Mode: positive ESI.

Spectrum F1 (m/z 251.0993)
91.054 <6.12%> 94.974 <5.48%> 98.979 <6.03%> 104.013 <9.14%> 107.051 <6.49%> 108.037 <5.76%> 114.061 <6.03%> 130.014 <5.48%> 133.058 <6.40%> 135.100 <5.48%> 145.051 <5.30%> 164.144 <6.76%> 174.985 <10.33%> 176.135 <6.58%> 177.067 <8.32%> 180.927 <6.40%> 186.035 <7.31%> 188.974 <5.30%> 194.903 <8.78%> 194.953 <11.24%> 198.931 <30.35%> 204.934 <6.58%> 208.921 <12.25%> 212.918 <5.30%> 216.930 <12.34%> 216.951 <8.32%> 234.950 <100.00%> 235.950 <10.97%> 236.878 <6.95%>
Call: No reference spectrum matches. No formula scored well. Small ions: 91.054 C7H7+. RT 101 s.

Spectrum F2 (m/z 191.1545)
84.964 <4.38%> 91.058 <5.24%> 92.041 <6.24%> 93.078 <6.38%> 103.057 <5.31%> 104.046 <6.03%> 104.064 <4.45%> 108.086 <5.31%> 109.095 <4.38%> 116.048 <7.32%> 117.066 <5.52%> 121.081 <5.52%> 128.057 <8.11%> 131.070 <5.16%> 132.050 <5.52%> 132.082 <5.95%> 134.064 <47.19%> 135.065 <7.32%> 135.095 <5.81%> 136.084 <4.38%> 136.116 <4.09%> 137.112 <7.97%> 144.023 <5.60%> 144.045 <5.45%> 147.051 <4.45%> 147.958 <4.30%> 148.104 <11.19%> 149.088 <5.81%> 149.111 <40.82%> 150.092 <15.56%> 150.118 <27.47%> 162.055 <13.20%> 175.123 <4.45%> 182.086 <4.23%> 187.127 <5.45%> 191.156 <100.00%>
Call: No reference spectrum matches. No formula scored well. Losses from the precursor: C3H9N to 132.082. Small ions: 132.082 C9H10N+. RT 179 s.

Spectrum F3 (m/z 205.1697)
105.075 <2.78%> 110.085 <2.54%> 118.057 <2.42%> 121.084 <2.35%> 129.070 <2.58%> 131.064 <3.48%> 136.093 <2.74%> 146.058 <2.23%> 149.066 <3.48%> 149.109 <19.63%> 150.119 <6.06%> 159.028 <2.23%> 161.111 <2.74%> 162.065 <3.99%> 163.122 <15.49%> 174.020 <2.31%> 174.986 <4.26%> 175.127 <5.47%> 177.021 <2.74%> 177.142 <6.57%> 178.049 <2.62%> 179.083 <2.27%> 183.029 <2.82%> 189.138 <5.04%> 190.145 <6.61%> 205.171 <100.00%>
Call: Ion formula probably C13H21N2+. The call may need more than this one scan. RT 199 s.

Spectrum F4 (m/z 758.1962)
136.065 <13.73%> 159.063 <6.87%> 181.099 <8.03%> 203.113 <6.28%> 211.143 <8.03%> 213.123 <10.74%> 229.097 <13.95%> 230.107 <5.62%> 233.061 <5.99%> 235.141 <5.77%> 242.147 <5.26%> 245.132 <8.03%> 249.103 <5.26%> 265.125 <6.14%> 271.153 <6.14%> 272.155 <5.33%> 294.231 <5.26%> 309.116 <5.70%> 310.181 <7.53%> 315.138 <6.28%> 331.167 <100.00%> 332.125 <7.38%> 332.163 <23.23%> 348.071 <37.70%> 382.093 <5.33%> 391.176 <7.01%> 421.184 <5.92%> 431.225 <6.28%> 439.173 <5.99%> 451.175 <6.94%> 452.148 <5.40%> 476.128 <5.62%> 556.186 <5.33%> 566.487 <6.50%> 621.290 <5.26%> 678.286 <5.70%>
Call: C25H42N7O14P2S+; most likely C25H41N7O14P2S as [M+H]+. No structure assigned. This scan alone may not settle the call. Estimated probability 0.79. RT 203 s.
Chance of each structure for C25H41N7O14P2S [M+H]+: CC(C)C(=O)SCCNC(=O)CCNC(=O)C(O)C(C)(C)COP(=O)(O)OP(=O)(O)OCC1OC(n2cnc3c(N)ncnc32)C(O)C1O (in silico): 0.07; CCCC(=O)SCCNC(=O)CCNC(=O)C(O)C(C)(C)COP(=O)(O)OP(=O)(O)OCC1OC(n2cnc3c(N)ncnc32)C(O)C1O (in silico): 0.07; something else: 0.86

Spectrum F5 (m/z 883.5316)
148.120 <2.75%> 186.078 <3.23%> 206.119 <6.32%> [C12H16NO2+] 244.089 <7.15%> 249.075 <2.63%> 253.133 <2.67%> 263.142 <3.16%> 265.102 <19.34%> 266.111 <4.74%> 276.203 <3.61%> 289.090 <2.86%> 290.107 <2.67%> 295.171 <3.05%> 328.144 <2.86%> 358.135 <3.88%> 360.122 <2.67%> 371.190 <3.50%> 392.185 <3.46%> 396.171 <3.57%> 403.128 <2.86%> 442.269 <100.00%> 443.273 <23.78%> 444.283 <2.75%> 499.216 <2.63%> 555.282 <3.35%> 566.206 <2.71%> 578.214 <2.86%> 632.256 <2.67%> 639.244 <3.76%> 640.253 <3.05%> 640.336 <3.57%> 659.252 <3.23%> 690.219 <2.86%> 693.235 <3.20%> 713.226 <3.23%> 799.579 <3.35%>
Call: Ion formula probably C50H71N6O8+. This ion alone may not settle the call. Estimated probability 0.55. RT 207 s.

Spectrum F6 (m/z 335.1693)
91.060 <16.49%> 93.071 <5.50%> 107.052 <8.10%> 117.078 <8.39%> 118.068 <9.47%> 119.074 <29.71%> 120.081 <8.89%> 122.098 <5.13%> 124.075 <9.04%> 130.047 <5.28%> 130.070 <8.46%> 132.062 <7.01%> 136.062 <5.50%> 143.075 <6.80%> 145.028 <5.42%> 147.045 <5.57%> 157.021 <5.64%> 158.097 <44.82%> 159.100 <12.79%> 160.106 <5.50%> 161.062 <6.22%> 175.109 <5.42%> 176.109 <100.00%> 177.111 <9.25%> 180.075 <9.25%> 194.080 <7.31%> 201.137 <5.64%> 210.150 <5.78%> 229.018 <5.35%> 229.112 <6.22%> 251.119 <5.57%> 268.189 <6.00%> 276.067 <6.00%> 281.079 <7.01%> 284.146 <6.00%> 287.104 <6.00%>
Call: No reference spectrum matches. No formula scored well. Small ions: 122.098 C8H12N+, 120.081 C8H10N+. RT 210 s.

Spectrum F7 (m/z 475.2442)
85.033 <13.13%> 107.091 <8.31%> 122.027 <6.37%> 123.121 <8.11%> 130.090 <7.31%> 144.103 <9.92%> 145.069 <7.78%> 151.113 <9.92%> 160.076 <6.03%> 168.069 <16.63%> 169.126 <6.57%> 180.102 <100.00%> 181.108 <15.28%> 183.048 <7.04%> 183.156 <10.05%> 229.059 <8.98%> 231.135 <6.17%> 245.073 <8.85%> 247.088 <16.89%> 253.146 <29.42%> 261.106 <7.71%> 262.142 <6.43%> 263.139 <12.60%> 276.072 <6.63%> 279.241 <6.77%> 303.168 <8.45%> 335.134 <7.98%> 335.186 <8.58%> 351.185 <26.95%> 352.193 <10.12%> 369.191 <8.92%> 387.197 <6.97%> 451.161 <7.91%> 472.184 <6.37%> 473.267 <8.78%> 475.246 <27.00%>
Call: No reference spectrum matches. No formula scored well. Small ions: 151.113 C10H15O+, 144.103 C7H14NO2+. RT 263 s.

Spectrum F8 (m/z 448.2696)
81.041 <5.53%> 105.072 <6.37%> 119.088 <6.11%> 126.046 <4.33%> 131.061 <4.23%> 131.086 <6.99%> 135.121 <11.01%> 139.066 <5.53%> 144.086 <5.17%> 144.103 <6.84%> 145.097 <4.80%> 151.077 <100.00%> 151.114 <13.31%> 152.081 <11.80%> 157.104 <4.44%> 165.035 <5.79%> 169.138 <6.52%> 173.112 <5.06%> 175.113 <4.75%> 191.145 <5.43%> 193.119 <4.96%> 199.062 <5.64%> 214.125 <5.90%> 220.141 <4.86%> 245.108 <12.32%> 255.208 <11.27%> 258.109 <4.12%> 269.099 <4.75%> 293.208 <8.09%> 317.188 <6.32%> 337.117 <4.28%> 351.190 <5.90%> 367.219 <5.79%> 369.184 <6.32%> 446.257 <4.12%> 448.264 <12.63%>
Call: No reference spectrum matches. No formula scored well. Small ions: 151.077 C9H11O2+, 131.086 C10H11+. RT 287 s.

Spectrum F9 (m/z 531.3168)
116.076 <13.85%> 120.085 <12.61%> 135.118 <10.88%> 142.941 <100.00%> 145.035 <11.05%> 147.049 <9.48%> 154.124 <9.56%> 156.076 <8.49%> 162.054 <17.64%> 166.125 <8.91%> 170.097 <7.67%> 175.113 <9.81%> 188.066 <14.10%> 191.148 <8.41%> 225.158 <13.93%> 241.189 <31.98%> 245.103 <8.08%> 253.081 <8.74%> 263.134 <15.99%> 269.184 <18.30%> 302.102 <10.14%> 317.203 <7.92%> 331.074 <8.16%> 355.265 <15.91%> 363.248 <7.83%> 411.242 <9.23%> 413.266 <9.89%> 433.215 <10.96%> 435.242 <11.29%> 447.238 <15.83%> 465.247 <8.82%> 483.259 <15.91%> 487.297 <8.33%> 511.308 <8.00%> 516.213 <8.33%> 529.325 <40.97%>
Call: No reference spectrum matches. No formula scored well. Small ions: 170.097 C12H12N+, 154.124 C9H16NO+, 135.118 C10H15+. RT 294 s.

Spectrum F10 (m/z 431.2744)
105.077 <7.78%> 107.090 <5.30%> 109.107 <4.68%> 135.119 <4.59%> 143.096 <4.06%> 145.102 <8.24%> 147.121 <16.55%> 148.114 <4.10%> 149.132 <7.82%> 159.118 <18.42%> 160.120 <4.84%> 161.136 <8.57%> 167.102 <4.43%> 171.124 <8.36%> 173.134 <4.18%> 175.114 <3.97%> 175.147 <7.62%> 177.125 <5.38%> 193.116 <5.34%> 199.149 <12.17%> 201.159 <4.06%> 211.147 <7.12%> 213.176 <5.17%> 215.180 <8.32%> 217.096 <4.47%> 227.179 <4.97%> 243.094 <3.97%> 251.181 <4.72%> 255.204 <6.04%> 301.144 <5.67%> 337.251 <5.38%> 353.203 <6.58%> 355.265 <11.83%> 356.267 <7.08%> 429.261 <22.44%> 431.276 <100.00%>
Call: The ion is C24H40NaO5+. RT 300 s.

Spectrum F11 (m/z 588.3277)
107.050 <2.55%> 109.103 <3.84%> 116.997 <2.55%> 135.118 <2.21%> 155.110 <2.69%> 163.053 <2.24%> 175.149 <2.21%> 180.103 <11.69%> [C10H14NO2+] 181.115 <5.34%> 199.147 <3.67%> 209.938 <2.24%> 211.062 <2.58%> 214.049 <100.00%> 215.053 <9.45%> 215.145 <2.96%> 216.056 <6.39%> 266.024 <3.53%> 271.103 <2.24%> 284.115 <2.65%> 287.131 <2.41%> 297.120 <2.82%> 299.138 <34.67%> [C14H21NO6+•] 300.142 <8.09%> 301.154 <5.88%> 317.207 <3.40%> 330.225 <2.82%> 342.984 <2.82%> 345.221 <2.79%> 397.275 <3.64%> 398.263 <3.33%> 403.173 <2.38%> 410.172 <3.06%> 464.218 <5.85%> 465.217 <2.62%> 489.217 <2.55%> 588.323 <17.50%>
Call: Ion formula probably C34H47NNaO6+. This ion alone may not settle the call. Estimated probability 0.72. RT 424 s.

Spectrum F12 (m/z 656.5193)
107.094 <2.75%> 123.051 <3.68%> 135.007 <2.75%> 137.054 <3.06%> 137.137 <4.22%> 141.077 <3.82%> 149.123 <2.84%> 151.086 <2.97%> 173.118 <3.64%> 185.114 <3.06%> 195.109 <2.97%> 219.212 <2.93%> 224.096 <2.71%> 268.138 <3.37%> 305.134 <2.71%> 329.213 <3.28%> 331.225 <6.70%> [C21H31O3+] 333.238 <44.97%> 334.237 <11.63%> [C20H32NO3+] 337.079 <3.02%> 337.107 <3.20%> 338.163 <2.66%> 346.268 <100.00%> [C26H34+•] 347.218 <10.57%> 347.272 <25.29%> 349.239 <3.42%> 355.196 <4.44%> 356.203 <3.64%> 375.234 <4.48%> 390.192 <2.97%> 457.258 <2.75%> 458.318 <2.75%> 462.017 <2.75%> 463.266 <2.80%> 503.372 <3.02%> 559.251 <3.20%>
Call: Ion formula probably C41H70NO5+. RT 449 s.

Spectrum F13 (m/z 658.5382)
331.222 <9.41%> 333.241 <6.05%> [C21H33O3+] 335.253 <15.59%> 346.269 <3.12%> 348.285 <100.00%> 349.286 <12.15%> 350.294 <2.31%>
Call: Ion formula probably C41H72NO5+. RT 473 s.

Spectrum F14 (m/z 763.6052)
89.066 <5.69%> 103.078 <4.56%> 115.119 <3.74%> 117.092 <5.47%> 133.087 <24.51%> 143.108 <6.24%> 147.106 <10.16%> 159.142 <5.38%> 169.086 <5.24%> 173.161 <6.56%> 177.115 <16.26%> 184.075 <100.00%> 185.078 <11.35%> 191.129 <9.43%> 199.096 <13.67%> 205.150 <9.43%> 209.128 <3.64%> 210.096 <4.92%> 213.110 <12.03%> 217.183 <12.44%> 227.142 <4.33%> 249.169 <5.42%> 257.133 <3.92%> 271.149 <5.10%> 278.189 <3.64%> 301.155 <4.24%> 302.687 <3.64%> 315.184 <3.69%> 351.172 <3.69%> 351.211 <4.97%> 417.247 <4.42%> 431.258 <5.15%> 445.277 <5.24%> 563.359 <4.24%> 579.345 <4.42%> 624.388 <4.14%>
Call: Tentatively the lipid PC 34:0 (C42H84NO8P, [M+H]+). What was isolated is the M+1 isotope of that ion. Estimated probability 0.60. RT 556 s.

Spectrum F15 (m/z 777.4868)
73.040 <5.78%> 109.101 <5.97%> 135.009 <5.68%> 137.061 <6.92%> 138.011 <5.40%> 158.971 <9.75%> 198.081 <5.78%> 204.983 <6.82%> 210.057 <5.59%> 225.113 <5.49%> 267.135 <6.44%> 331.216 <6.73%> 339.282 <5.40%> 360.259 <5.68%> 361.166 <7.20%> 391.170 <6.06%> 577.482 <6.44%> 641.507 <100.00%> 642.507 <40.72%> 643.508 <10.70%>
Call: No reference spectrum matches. No formula scored well. Small ions: 137.061 C8H9O2+, 73.040 C2H5N2O+. RT 768 s.

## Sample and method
Source: Mus musculus
Mass spectrometer: maXis 4G
Run details: extract: methanol-water (7:3); material: feces; time: time point 1; treatment: phenylalanocholic, leucocholic and tyrosocholic acid gavage
Title: Bile acids gavage experiment
MassIVE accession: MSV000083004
